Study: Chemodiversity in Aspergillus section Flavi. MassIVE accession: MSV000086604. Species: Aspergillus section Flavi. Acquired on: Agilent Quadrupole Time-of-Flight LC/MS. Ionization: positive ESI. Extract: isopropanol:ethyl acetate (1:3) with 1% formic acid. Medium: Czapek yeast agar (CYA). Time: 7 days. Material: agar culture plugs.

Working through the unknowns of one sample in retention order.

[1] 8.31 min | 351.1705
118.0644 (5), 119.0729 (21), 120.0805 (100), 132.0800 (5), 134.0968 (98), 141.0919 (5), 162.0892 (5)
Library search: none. Candidate ion formulas, none certain: C21H23N2O3+ (73% of fragment height). Top candidate: [M+H]+ of C21H22N2O3. Under C21H23N2O3+: main product ions: 134.0968 C9H12N+, 132.0800 C9H10N+, 120.0805 C8H10N+, 118.0644 C8H8N+.

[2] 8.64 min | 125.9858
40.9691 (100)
Reads as inorganic or metal-containing ion. A better scan would help confirm this.

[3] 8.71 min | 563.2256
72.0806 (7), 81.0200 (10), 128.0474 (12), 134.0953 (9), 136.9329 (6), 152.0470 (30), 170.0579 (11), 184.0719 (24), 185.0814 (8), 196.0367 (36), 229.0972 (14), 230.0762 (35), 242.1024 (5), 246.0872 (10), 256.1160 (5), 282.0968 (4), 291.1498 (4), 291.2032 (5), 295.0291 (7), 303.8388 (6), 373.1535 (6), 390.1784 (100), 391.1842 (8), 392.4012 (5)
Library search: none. Formula: undetermined. Small ions: 134.0953 C9H12N+, 72.0806 C4H10N+.

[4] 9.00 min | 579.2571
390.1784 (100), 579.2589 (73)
Ion formula probably C32H36N4NaO5+.

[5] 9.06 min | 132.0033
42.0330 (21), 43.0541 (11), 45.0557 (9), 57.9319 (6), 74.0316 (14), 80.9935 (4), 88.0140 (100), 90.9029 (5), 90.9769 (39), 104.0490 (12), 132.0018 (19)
Reads as inorganic or metal-containing ion. A better scan would help confirm this.

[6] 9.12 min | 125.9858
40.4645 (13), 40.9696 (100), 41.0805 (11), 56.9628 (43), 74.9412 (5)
Reads as inorganic or metal-containing ion. A better scan would help confirm this.

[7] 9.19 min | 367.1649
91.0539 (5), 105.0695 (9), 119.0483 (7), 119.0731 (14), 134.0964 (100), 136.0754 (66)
C21H23N2O4+; most likely C21H22N2O4 as [M+H]+. No structure assigned. Class: Carboxylic acids and derivatives.
Structure candidates for C21H22N2O4 [M+H]+, most likely first: CC(=O)Oc1ccc(CC2NC(=O)C(Cc3ccccc3)N(C)C2=O)cc1 (in silico) 8% | CC(=O)N1C(=O)C(Cc2ccccc2)N(C)C(=O)C1Cc1ccc(O)cc1 (in silico) 4% | none of these 88%
Peak assignments: 91.0539 C7H7+ | 105.0695 C8H9+ | 119.0483 C8H7O+ | 119.0731 C8H9N+• | 134.0964 C9H12N+ | 136.0754 C8H10NO+

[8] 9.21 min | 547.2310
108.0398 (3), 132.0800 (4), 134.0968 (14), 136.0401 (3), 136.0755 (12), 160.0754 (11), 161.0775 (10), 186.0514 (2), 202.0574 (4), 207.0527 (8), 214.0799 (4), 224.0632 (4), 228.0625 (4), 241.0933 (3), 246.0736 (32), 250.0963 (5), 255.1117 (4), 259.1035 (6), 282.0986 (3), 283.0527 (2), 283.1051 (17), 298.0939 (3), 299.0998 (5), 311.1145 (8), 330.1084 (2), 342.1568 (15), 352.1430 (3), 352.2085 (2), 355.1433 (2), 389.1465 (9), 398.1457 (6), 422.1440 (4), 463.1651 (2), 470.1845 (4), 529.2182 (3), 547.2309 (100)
Ion formula probably C31H32N4NaO4+.
Structure candidates for C31H32N4O4 [M+Na]+, most likely first: Miyakamide B1, CC(=O)NC(Cc1ccc(O)cc1)C(=O)N(C)C(Cc1ccccc1)C(=O)NC=Cc1c[nH]c2ccccc12 39% | none of these 61%
Peak assignments: 132.0800 C9H10N+ | 134.0968 C9H12N+ | 136.0755 C8H10NO+ | 160.0754 C10H10NO+ | 202.0574 C8H9N3NaO2+ | 207.0527 C11H8N2NaO+ | 214.0799 C6H13N3NaO4+ | 224.0632 C7H11N3NaO4+ | 228.0625 C11H11NNaO3+ | 246.0736 C11H13NNaO4+ | 250.0963 C15H12N3O+ | 255.1117 C15H15N2O2+ | 259.1035 C12H16N2NaO3+ | 282.0986 C17H13N3Na+ | 283.1051 C14H16N2NaO3+ | 298.0939 C17H13N3NaO+ | 299.0998 C14H16N2NaO4+ | 330.1084 C19H17NNaO3+ | 342.1568 C20H21N3NaO+ | 389.1465 C21H22N2NaO4+ (C10H10N2 lost) | 398.1457 C22H21N3NaO3+ (C9H11NO lost) | 463.1651 C29H23N2O4+ (C2H9N2Na lost) | 529.2182 C31H30N4NaO3+ (H2O lost) | 547.2309 C31H32N4NaO4+ (precursor)

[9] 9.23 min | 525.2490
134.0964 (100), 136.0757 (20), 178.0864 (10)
Tentatively Miyakamide B1, CC(=O)NC(Cc1ccc(O)cc1)C(=O)N(C)C(Cc1ccccc1)C(=O)NC=Cc1c[nH]c2ccccc12 or a related isomer (C31H32N4O4, [M+H]+). Class: Carboxylic acids and derivatives.
Structure candidates for C31H32N4O4 [M+H]+, most likely first: Miyakamide B1, CC(=O)NC(Cc1ccc(O)cc1)C(=O)N(C)C(Cc1ccccc1)C(=O)NC=Cc1c[nH]c2ccccc12 54% | CC(=O)NC(Cc1ccc(O)cc1)C(=O)N(C)C(Cc1ccccc1)C(=O)NC=CC1C=Nc2ccccc21 7% | none of these 39%
Peak assignments: 134.0964 C9H12N+ | 136.0757 C8H10NO+ | 178.0864 C10H12NO2+

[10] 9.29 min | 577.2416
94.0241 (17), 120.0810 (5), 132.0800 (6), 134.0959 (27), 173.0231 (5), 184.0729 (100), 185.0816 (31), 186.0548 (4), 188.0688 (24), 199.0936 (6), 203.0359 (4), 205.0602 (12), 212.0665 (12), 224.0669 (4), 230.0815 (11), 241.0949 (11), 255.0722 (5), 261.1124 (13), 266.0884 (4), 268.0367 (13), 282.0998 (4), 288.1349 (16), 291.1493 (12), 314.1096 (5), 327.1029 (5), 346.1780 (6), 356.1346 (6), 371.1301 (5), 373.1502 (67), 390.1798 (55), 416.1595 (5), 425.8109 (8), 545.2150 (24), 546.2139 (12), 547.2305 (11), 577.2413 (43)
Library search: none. Formula: undetermined. Mass differences fit CH2O to 547.2305, CH4O to 545.2150. Small ions: 134.0959 C9H12N+, 132.0800 C9H10N+, 120.0810 C8H10N+.

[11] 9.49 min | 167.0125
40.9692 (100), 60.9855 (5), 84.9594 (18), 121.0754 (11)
Reads as inorganic or metal-containing ion.

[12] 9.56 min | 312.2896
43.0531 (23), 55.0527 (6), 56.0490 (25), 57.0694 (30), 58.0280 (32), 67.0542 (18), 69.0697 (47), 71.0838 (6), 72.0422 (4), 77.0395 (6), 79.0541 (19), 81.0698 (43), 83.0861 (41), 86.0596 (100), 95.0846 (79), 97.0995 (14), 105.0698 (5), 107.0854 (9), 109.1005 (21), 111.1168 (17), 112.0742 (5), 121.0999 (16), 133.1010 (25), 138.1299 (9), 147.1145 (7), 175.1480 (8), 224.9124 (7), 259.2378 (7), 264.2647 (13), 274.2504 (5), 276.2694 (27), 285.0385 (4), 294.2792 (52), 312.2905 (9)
A weak lead: SPB 19:2;O2, C19H37NO2, [M+H]+.
Peak assignments: 56.0490 C3H6N+ | 57.0694 C4H9+ | 58.0280 C2H4NO+ | 67.0542 C5H7+ | 69.0697 C5H9+ | 79.0541 C6H7+ | 81.0698 C6H9+ | 83.0861 C6H11+ | 86.0596 C4H8NO+ | 95.0846 C7H11+ | 105.0698 C8H9+ | 107.0854 C8H11+ | 109.1005 C8H13+ | 111.1168 C8H15+ | 133.1010 C10H13+ (C9H25NO2 lost) | 294.2792 C19H36NO+ (H2O lost) | 312.2905 C19H38NO2+ (precursor)

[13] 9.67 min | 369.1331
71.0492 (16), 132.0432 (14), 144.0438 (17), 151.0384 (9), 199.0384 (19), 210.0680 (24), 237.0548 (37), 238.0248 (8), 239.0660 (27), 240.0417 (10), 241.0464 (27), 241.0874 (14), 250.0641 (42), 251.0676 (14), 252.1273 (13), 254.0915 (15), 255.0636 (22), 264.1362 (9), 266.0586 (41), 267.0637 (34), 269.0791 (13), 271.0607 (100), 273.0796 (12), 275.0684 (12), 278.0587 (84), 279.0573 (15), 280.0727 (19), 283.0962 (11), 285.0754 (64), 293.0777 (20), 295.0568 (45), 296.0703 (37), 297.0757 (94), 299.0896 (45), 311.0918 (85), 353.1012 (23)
C21H21O6+; most likely C21H20O6 as [M+H]+. No structure assigned.
Peak assignments: 71.0492 C4H7O+ | 151.0384 C8H7O3+ | 199.0384 C12H7O3+ (C9H14O3 lost) | 210.0680 C14H10O2+• | 237.0548 C15H9O3+ (C6H12O3 lost) | 240.0417 C14H8O4+• | 255.0636 C15H11O4+ (C6H10O2 lost) | 267.0637 C16H11O4+ (C5H10O2 lost) | 269.0791 C16H13O4+ (C5H8O2 lost) | 271.0607 C15H11O5+ (C6H10O lost) | 275.0684 C18H11O3+ (C3H10O3 lost) | 280.0727 C17H12O4+• | 283.0962 C17H15O4+ (C4H6O2 lost) | 285.0754 C16H13O5+ (C5H8O lost) | 297.0757 C17H13O5+ (C4H8O lost) | 299.0896 C17H15O5+ (C4H6O lost) | 311.0918 C18H15O5+ (C3H6O lost) | 353.1012 C20H17O6+ (CH4 lost)

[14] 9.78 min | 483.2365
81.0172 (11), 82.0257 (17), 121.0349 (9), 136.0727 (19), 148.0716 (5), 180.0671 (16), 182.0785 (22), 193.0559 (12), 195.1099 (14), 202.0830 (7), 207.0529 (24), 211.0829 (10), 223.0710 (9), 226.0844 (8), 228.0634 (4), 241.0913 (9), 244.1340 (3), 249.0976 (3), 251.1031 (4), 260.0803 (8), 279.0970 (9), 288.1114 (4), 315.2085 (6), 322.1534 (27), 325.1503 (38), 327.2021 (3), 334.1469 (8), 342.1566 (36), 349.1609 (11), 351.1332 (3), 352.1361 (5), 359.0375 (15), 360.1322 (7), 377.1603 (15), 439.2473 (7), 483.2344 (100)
Tentatively Aspergillamide E, CC(=O)NC(C(=O)N(C)C(Cc1ccccc1)C(=O)NC=Cc1c[nH]c2ccccc12)C(C)C or a related isomer (C27H32N4O3, [M+Na]+). This ion alone may not settle the call.
Peak assignments: 82.0257 C2H5NNaO+ | 136.0727 C6H11NNaO+ | 148.0716 C4H10N3O3+ | 180.0671 C12H8N2+• | 182.0785 C7H13NNaO3+ | 195.1099 C8H16N2NaO2+ | 202.0830 C10H13NNaO2+ | 207.0529 C11H8N2NaO+ | 223.0710 C11H10N3NaO+• | 249.0976 C11H13N4O3+ | 251.1031 C15H16NaO2+ | 325.1503 C17H22N2NaO3+ (C10H10N2 lost) | 334.1469 C24H18N2+• | 342.1566 C20H21N3NaO+ (C7H11NO2 lost) | 349.1609 C18H22N4NaO2+ (C9H10O lost) | 439.2473 C26H32N4NaO+ (CO2 lost) | 483.2344 C27H32N4NaO3+ (precursor)

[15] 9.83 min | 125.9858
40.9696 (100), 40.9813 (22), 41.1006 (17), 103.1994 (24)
Reads as inorganic or metal-containing ion. A better scan would help confirm this.
